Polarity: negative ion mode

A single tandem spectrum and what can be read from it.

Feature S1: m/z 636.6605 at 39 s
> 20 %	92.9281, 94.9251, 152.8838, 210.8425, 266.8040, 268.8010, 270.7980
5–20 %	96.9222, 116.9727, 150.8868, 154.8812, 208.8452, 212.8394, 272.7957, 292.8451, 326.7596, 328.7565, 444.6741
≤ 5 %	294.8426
Reads as inorganic or metal-containing ion. Confidence 0.65.
